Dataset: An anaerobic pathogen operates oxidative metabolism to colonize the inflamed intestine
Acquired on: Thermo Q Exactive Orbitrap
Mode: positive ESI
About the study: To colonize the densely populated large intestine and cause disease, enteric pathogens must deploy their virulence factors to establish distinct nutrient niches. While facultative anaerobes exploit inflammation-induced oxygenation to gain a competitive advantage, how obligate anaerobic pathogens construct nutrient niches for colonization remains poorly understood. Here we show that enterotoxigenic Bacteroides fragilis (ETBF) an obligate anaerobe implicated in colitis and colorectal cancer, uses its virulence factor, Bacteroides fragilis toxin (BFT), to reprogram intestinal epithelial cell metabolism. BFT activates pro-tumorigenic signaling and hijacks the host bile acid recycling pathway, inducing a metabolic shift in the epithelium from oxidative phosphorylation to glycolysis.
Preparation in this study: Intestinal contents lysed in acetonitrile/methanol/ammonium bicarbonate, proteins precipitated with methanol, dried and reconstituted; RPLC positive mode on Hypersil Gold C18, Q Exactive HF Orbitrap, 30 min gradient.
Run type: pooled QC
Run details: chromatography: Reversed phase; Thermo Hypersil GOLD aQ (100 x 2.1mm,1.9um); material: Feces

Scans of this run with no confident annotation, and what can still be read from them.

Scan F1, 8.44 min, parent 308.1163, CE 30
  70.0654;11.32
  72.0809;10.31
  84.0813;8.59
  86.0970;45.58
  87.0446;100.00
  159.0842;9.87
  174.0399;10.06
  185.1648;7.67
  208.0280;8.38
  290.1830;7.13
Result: Candidate ion formulas, none certain: C12H22NO6S+ (67% of fragment height). If right, neutral C12H21NO6S, [M+H]+. Assuming C12H22NO6S+: main product ions: 208.0280 C6H10NO5S+, 174.0399 C6H8NO5+, 159.0842 C8H15OS+, 87.0446 C4H7O2+, 86.0970 C5H12N+, 84.0813 C5H10N+, 72.0809 C4H10N+, 70.0654 C4H8N+. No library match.

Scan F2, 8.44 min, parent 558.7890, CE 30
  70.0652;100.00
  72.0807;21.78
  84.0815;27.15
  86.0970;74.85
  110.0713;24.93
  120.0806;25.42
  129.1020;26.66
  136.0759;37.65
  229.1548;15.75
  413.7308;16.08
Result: Low-mass fragments fit 136.0759 C8H10NO+, 129.1020 C6H13N2O+, 120.0806 C8H10N+, 110.0713 C5H8N3+, 86.0970 C5H12N+, 72.0807 C4H10N+, 70.0652 C4H8N+. No formula scored well. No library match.

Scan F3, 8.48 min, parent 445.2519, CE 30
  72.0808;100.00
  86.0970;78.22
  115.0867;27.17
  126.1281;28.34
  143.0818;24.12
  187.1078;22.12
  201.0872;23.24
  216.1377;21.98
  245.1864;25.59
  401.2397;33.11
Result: Low-mass fragments fit 143.0818 C6H11N2O2+, 126.1281 C8H16N+, 115.0867 C5H11N2O+, 86.0970 C5H12N+, 72.0808 C4H10N+. No formula scored well. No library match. The spectrum may be mixed.
